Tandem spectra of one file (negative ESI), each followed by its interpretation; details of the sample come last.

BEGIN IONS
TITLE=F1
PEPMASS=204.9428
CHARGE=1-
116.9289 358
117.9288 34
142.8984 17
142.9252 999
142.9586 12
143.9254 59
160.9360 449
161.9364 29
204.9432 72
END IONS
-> Reads as inorganic or metal-containing ion. Retention time: 10.9 min. CE 40.

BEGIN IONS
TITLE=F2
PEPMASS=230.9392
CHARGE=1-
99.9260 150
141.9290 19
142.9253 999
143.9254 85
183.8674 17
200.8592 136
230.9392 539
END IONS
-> Reads as inorganic or metal-containing ion. The spectrum may be mixed. Retention time: 10.9 min. CE 40.

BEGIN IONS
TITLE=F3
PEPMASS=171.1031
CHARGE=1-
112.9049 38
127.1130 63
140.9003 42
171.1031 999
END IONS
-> Composition C9H15O3-; not identified further. Retention time: 10.9 min. CE 40.

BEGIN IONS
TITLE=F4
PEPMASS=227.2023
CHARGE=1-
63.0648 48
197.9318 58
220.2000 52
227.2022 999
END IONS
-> Tentative composition C14H27O2-. Retention time: 10.9 min. CE 40.

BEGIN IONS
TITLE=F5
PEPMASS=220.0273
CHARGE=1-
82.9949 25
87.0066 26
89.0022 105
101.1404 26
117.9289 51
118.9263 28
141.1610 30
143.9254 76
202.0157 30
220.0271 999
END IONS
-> Reads as inorganic or metal-containing ion. Retention time: 10.9 min. CE 40.

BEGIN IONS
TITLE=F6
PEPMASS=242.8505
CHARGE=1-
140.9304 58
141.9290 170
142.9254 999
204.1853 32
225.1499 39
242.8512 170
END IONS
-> Reads as inorganic or metal-containing ion. The spectrum may be mixed. Retention time: 10.9 min. CE 40.

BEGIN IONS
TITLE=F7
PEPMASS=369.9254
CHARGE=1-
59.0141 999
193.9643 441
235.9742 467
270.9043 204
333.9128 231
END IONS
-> Reads as inorganic or metal-containing ion. Retention time: 10.9 min. CE 40.

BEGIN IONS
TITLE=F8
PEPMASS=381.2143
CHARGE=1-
59.0141 999 C2H3O2-
60.0601 225
302.2947 478
364.3272 229
END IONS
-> Tentative composition C17H33O9-. This scan alone may not settle the call. Retention time: 10.9 min. CE 40.

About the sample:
Sample origin: Mus musculus
Acquired on: Thermo Q Exactive HF hybrid Orbitrap
Strain: FVB129 (wild-type control for FMR1)
Material: anterior cingulate cortex
Genotype: wild type
Sample metadata: sample source: Anterior Cingulate Cortex; chromatography: Reversed phase; Thermo Hypersil GOLD aQ (100 x 2.1mm,1.9um); treatment: WT
Data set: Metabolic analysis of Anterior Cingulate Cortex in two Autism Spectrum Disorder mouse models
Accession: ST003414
